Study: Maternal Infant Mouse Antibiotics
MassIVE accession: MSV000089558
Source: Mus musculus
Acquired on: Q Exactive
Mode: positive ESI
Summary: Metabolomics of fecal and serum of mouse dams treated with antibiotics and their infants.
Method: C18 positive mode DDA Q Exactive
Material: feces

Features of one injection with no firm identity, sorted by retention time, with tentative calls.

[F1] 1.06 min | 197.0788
strong (>30%): 137.0600 [C8H9O2+] 197.0786 [C8H14NaO4+ (precursor)]
medium (5-30%): 91.0543 [C7H7+] 119.0494 [C8H7O+] 136.0759 137.0235 138.0632 154.0866
weak (<5%): 84.0446 155.0706 [C8H11O3+]
Assignment: Best ion formula, uncertain: C8H14NaO4+. This spectrum alone may not be enough to confirm it. Confidence 0.71.

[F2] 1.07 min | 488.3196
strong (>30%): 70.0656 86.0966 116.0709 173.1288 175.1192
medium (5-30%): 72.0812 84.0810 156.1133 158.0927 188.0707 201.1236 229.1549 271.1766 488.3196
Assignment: By mass alone: 173.1288 C8H17N2O2+, 158.0927 C6H12N3O2+, 156.1133 C7H14N3O+, 116.0709 C5H10NO2+, 86.0966 C5H12N+, 84.0810 C5H10N+, 72.0812 C4H10N+, 70.0656 C4H8N+. Formula: undetermined. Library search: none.

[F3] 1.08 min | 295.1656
strong (>30%): 86.0966 [C5H12N+] 148.0040 180.0881
medium (5-30%): 110.0602 [C6H8NO+] 120.0809 [C8H10N+] 130.0500 [C5H8NO3+] 162.0551 [C9H8NO2+] 182.0814 [C9H12NO3+] 190.0500
weak (<5%): 69.0703 [C5H9+] 84.0445 [C4H6NO+] 87.1000 128.0707 [C6H10NO2+] 295.1658 [C15H23N2O4+ (precursor)]
Assignment: Likely H-Leu-Tyr-OH, CC(C)CC(N)C(=O)NC(Cc1ccc(O)cc1)C(=O)O or a close isomer (C15H22N2O4, [M+H]+). Likely class: Carboxylic acids and derivatives. Confidence 0.70.

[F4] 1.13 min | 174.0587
strong (>30%): 56.0500 [C3H6N+] 61.0112 [C2H5S+] 104.0530 [C4H10NS+]
medium (5-30%): 72.0812 [C4H10N+] 86.0603 [C4H8NO+] 95.0857 [C7H11+] 97.0650 [C6H9O+] 98.0602 [C5H8NO+] 109.0650 [C7H9O+] 114.0915 [C6H12NO+] 115.0756 [C6H11O2+] 129.0912 139.0755 157.0864
Assignment: [M+H-H2O]+ of C7H13NO3S; best candidate, uncertain: N-acetyl-dl-methionine, CSCCC(NC(C)=O)C(=O)O. Likely class: Carboxylic acids and derivatives. Confidence 0.55.
Structure candidates for C7H13NO3S [M+H-H2O]+, most likely first: N-acetyl-dl-methionine, CSCCC(NC(C)=O)C(=O)O 55%; not listed 45%

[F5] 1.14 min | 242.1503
strong (>30%): 84.0446 [C4H6NO+] 86.0966 [C5H12N+] 197.1286 [C10H17N2O2+] 225.1237 [C11H17N2O3+]
medium (5-30%): 87.1000 121.0650 [C8H9O+] 129.0660 [C5H9N2O2+] 141.0661 [C6H9N2O2+] 162.0552 198.1321 226.1269
weak (<5%): 70.0655 [C4H8N+] 72.0812 [C4H10N+] 84.0810 [C5H10N+]
Assignment: Tentatively CC(C)CC1NC(=O)C(CCC(N)=O)NC1=O or a related isomer (C11H19N3O3, [M+H]+). Likely class: Carboxylic acids and derivatives. Confidence 0.62.
Structure candidates for C11H19N3O3 [M+H]+, most likely first: CC(C)CC1NC(=O)C(CCC(N)=O)NC1=O 62%; 3-(5-butan-2-yl-3,6-dioxopiperazin-2-yl)propanamide, CCC(C)C1NC(=O)C(CCC(N)=O)NC1=O (in silico) 3%; not listed 35%

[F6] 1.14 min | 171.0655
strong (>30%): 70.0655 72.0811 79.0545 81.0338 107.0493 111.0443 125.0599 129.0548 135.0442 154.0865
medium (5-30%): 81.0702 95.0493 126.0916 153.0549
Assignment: Neutral losses: 2 H2O to 135.0442, CH2O2 to 125.0599, C2H4O2 to 111.0443, CH2O2 + H2O to 107.0493. By mass alone: 153.0549 C8H9O3+, 129.0548 C6H9O3+, 125.0599 C7H9O2+, 111.0443 C6H7O2+, 107.0493 C7H7O+, 95.0493 C6H7O+, 81.0702 C6H9+, 81.0338 C5H5O+, 79.0545 C6H7+. Formula: undetermined. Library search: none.

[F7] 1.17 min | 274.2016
strong (>30%): 274.2016 [C14H28NO4+ (precursor)]
medium (5-30%): 72.0811 [C4H10N+] 121.0649 [C8H9O+] 126.0221 132.1021 [C6H14NO2+] 144.0811 [C10H10N+] 149.0600 [C9H9O2+] 159.0919 196.1698 [C12H22NO+] 256.1911 [C14H26NO3+] 259.1079
weak (<5%): 70.0655 [C4H8N+] 116.0708 [C5H10NO2+] 194.1903 [C13H24N+]
Assignment: C14H28NO4+; most likely C14H27NO4 as [M+H]+. No structure assigned. Confidence 0.77.
Structure candidates for C14H27NO4 [M+H]+, most likely first: CC1NC(CCCCCC(O)CC(=O)O)CCC1O (in silico) 12%; CCCC(O)CC1CCCC(CC(O)CC(=O)O)N1 (in silico) 3%; not listed 85%

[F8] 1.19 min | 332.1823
strong (>30%): 149.0600 [C9H9O2+]
medium (5-30%): 72.0811 [C4H10N+] 105.0337 [C7H5O+] 150.0632 187.1079 [C8H15N2O3+] 215.1030 [C9H15N2O4+] 215.1394 [C10H19N2O3+]
weak (<5%): 86.0966 [C5H12N+]
Assignment: Best ion formula, uncertain: C14H26N3O6+. This spectrum alone may not be enough to confirm it. Confidence 0.52.

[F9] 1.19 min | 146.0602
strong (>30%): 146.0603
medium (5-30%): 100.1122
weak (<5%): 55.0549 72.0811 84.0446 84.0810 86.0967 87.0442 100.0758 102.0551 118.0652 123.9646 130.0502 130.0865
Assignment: Composition C9H8NO+; not identified further. This scan alone may not settle the call.

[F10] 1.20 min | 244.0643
strong (>30%): 91.0544 [C7H7+] 126.0221 [C2H8NO3S+]
medium (5-30%): 84.0810 [C5H10N+]
Assignment: [M+H]+ of C10H13NO4S; best candidate, uncertain: phenylacetyltaurine, O=C(Cc1ccccc1)NCCS(=O)(=O)O. Confidence 0.66.
Structure candidates for C10H13NO4S [M+H]+, most likely first: phenylacetyltaurine, O=C(Cc1ccccc1)NCCS(=O)(=O)O 66%; not listed 34%

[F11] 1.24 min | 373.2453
strong (>30%): 86.0966 [C5H12N+] 130.0501 [C5H8NO3+] 147.0766 [C5H11N2O3+]
medium (5-30%): 70.0655 [C4H8N+] 84.0447 [C4H6NO+] 84.0810 [C5H10N+] 87.1000 101.0711 [C4H9N2O+] 116.0709 [C5H10NO2+] 132.0657 [C5H10NO3+] 163.0755 [C10H11O2+] 199.1806 [C11H23N2O+] 227.1763 [C12H23N2O2+] 260.1606 [C11H22N3O4+]
Assignment: Tentatively Ile-Ile-Gln, CCC(C)C(N)C(=O)NC(C(=O)NC(CCC(N)=O)C(=O)O)C(C)CC or a related isomer (C17H32N4O5, [M+H]+). Confidence 0.52.
Structure candidates for C17H32N4O5 [M+H]+, most likely first: Ile-Ile-Gln, CCC(C)C(N)C(=O)NC(C(=O)NC(CCC(N)=O)C(=O)O)C(C)CC 12%; Ile-Leu-Gln, CCC(C)C(N)C(=O)NC(CC(C)C)C(=O)NC(CCC(N)=O)C(=O)O 4%; Leu-Leu-Gln, CC(C)CC(N)C(=O)NC(CC(C)C)C(=O)NC(CCC(N)=O)C(=O)O 3%; not listed 81%

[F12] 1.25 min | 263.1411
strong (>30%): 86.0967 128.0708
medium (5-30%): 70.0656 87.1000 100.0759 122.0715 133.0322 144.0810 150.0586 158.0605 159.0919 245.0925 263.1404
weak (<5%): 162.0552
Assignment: By mass alone: 159.0919 C10H11N2+, 144.0810 C10H10N+, 128.0708 C6H10NO2+, 100.0759 C5H10NO+, 86.0967 C5H12N+, 70.0656 C4H8N+. Formula: undetermined. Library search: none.

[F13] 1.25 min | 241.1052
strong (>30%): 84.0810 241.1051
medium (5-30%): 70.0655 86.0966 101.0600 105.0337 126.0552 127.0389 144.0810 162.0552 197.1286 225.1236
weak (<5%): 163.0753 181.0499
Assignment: By mass alone: 144.0810 C10H10N+, 127.0389 C6H7O3+, 101.0600 C5H9O2+, 86.0966 C5H12N+, 84.0810 C5H10N+, 70.0655 C4H8N+. Formula: undetermined. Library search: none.

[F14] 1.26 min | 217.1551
strong (>30%): 72.0812 [C4H10N+] 86.0966 [C5H12N+] 101.0235 [C4H5O3+] 154.0865 [C8H12NO2+] 172.0971 [C8H14NO3+] 172.1334 [C9H18NO2+]
medium (5-30%): 100.0394 [C4H6NO2+] 111.0442 [C6H7O2+] 118.0864 [C5H12NO2+] 135.0806 [C9H11O+] 153.0913 [C9H13O2+] 154.1229 [C9H16NO+] 181.0862 200.0920
Assignment: C10H21N2O3+; most likely C10H20N2O3 as [M+H]+. No structure assigned. Confidence 0.85.

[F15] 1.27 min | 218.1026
strong (>30%): 72.0811 [C4H10N+] 101.0235 [C4H5O3+] 154.0864 [C8H12NO2+] 172.0970 [C8H14NO3+]
medium (5-30%): 86.0966 [C5H12N+] 100.0394 [C4H6NO2+] 118.0864 [C5H12NO2+] 135.0805 137.0963 153.0912 154.1229 172.1334 181.0860 200.0920 [C9H14NO4+]
Assignment: [M+H]+ of C9H15NO5; best candidate, uncertain: 2-(3-carboxypropanoylamino)-3-methylbutanoic acid, CC(C)C(NC(=O)CCC(=O)O)C(=O)O. Likely class: Carboxylic acids and derivatives. Confidence 0.69.
Structure candidates for C9H15NO5 [M+H]+, most likely first: 2-(3-carboxypropanoylamino)-3-methylbutanoic acid, CC(C)C(NC(=O)CCC(=O)O)C(=O)O 69%; not listed 31%

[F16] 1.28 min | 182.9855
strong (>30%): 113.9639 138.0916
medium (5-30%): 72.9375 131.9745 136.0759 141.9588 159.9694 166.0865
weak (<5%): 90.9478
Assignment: Reads as inorganic or metal-containing ion. Confidence 0.80.

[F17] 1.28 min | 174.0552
strong (>30%): 146.0602 [C9H8NO+] 174.0552 [C10H8NO2+ (precursor)]
medium (5-30%): 86.0061 95.0856 128.0166 130.0653 [C9H8N+] 132.0115 147.0634
weak (<5%): 97.0649
Assignment: C10H8NO2+; most likely C10H7NO2 as [M+H]+. No structure assigned. This scan alone may not settle the call. Confidence 0.82.
Structure candidates for C10H7NO2 [M+H]+, most likely first: 2-quinolinecarboxylic acid, O=C(O)c1ccc2ccccc2n1 17%; not listed 83%

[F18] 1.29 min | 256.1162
strong (>30%): 149.0599 [C9H9O2+] 256.1158 [C10H19NNaO5+ (precursor)]
medium (5-30%): 70.0655 [C4H8N+] 84.0809 [C5H10N+] 104.1072 [C5H14NO+] 105.0336 [C7H5O+] 112.0369 [C3H7NNaO2+] 112.0758 [C6H10NO+] 116.0705 [C5H10NO2+] 130.0653 [C9H8N+] 140.0708 [C7H10NO2+] 163.0755 [C10H11O2+] 167.0681 [C7H12NaO3+] 238.1056 [C10H17NNaO4+]
Assignment: C10H19NNaO5+; most likely C10H19NO5 as [M+Na]+. No structure assigned. Another ion of the same compound would help confirm this. Confidence 0.75.

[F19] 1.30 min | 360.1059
strong (>30%): 163.0756 [C10H11O2+] 360.1059 [C16H19NNaO7+ (precursor)]
medium (5-30%): 86.0966 [C5H12N+] 105.0337 [C7H5O+] 164.0790 165.0550 [C9H9O3+]
weak (<5%): 70.0655 [C4H8N+] 119.0858 [C9H11+] 147.0809 [C10H11O+] 199.1810 230.0425 [C10H9NNaO4+] 259.0381 268.0276 343.1322
Assignment: C16H19NNaO7+; most likely C16H19NO7 as [M+Na]+. No structure assigned. Another ion of the same compound would help confirm this. Confidence 0.87.

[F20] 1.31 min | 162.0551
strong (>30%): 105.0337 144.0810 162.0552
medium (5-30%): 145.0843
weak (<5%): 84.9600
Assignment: Composition C9H8NO2+; not identified further. This scan alone may not settle the call. Some main peaks are unassigned, so the spectrum may be mixed.

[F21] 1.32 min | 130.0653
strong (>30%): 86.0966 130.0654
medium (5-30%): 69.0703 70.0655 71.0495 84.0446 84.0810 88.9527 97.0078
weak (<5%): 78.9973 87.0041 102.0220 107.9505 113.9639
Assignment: Composition C9H8N+; not identified further. May be an in-source fragment. Some main peaks are unassigned, so the spectrum may be mixed.

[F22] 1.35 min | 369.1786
strong (>30%): 116.0708 [C5H10NO2+] 173.0923 [C7H13N2O3+] 197.0923 [C9H13N2O3+]
medium (5-30%): 70.0655 [C4H8N+] 72.0811 [C4H10N+] 117.0742 127.0868 [C6H11N2O+] 162.0552 [C9H8NO2+] 164.0707 [C9H10NO2+] 198.0957 254.1138 [C11H16N3O4+]
weak (<5%): 110.0715 [C5H8N3+] 182.0815 [C9H12NO3+] 187.1081 [C8H15N2O3+]
Assignment: Best ion formula, uncertain: C16H25N4O6+. Confidence 0.62.

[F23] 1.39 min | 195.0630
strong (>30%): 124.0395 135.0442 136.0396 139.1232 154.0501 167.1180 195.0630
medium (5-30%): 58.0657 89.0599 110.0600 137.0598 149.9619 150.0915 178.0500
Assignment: Best ion formula, uncertain: C8H12NaO4+. This scan alone may not settle the call. Some main peaks are unassigned, so the spectrum may be mixed.

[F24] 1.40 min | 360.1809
strong (>30%): 105.0337 [C7H5O+] 163.0756 [C10H11O2+]
medium (5-30%): 72.0812 84.0809 86.0966 116.0706 144.0811 164.0789 199.1806 215.1389 259.0387 263.1281 [C15H19O4+] 268.0273
weak (<5%): 70.0655
Assignment: [M+NH4]+ of C20H22O5; best candidate, uncertain: Di(propylene glycol) dibenzoate, CC(COCC(C)OC(=O)c1ccccc1)OC(=O)c1ccccc1. Likely class: Benzene and substituted derivatives. Confidence 0.57.
Structure candidates for C20H22O5 [M+NH4]+, most likely first: Di(propylene glycol) dibenzoate, CC(COCC(C)OC(=O)c1ccccc1)OC(=O)c1ccccc1 57%; 2-(2-benzoyloxypropoxy)propyl benzoate, CC(COC(=O)c1ccccc1)OCC(C)OC(=O)c1ccccc1 14%; 2-(1-benzoyloxypropan-2-yloxy)propyl benzoate, CC(COC(=O)c1ccccc1)OC(C)COC(=O)c1ccccc1 6%; 3-(3-benzoyloxypropoxy)propyl benzoate, O=C(OCCCOCCCOC(=O)c1ccccc1)c1ccccc1 4%; not listed 19%

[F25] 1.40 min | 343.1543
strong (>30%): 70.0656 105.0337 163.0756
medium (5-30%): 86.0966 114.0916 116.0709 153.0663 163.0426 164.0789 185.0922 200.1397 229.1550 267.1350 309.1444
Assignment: By mass alone: 153.0663 C7H9N2O2+, 116.0709 C5H10NO2+, 114.0916 C6H12NO+, 86.0966 C5H12N+, 70.0656 C4H8N+. Formula: undetermined. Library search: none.

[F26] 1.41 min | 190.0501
strong (>30%): 162.0551 [C9H8NO2+] 190.0500 [C10H8NO3+ (precursor)]
medium (5-30%): 137.0599 146.0602 [C9H8NO+] 163.0585 173.0810
weak (<5%): 155.0704
Assignment: [M+H]+ of C10H7NO3, probably Kynurenic acid, O=C(O)c1cc(=O)c2ccccc2[nH]1. Confidence 0.76.
Structure candidates for C10H7NO3 [M+H]+, most likely first: Kynurenic acid, O=C(O)c1cc(=O)c2ccccc2[nH]1 76%; not listed 24%

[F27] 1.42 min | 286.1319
strong (>30%): 70.0655 115.0867 123.1170 [C9H15+] 233.0844 [C10H17O4S+] 251.0950 [C10H19O5S+]
medium (5-30%): 81.0701 [C6H9+] 86.0966 113.0598 [C6H9O2+] 127.0867 141.1275 [C9H17O+] 142.1228 155.0816 157.0974 175.1078
Assignment: Best ion formula, uncertain: C10H24NO6S+. Confidence 0.70.

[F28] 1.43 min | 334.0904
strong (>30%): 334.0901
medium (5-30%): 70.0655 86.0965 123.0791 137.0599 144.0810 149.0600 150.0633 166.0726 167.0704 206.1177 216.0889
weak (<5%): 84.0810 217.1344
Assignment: By mass alone: 166.0726 C6H8N5O+, 144.0810 C10H10N+, 137.0599 C8H9O2+, 86.0965 C5H12N+, 84.0810 C5H10N+, 70.0655 C4H8N+. Formula: undetermined. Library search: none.

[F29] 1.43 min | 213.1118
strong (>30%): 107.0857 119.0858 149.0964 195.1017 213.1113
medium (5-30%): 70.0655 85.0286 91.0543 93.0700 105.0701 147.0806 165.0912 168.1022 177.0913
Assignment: Neutral losses: H2O to 195.1017, 2 H2O to 177.0913, CH2O2 + H2O to 149.0964. By mass alone: 168.1022 C9H14NO2+, 165.0912 C10H13O2+, 149.0964 C10H13O+, 119.0858 C9H11+, 107.0857 C8H11+, 105.0701 C8H9+, 93.0700 C7H9+, 91.0543 C7H7+, 85.0286 C4H5O2+, 70.0655 C4H8N+. Formula: undetermined. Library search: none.
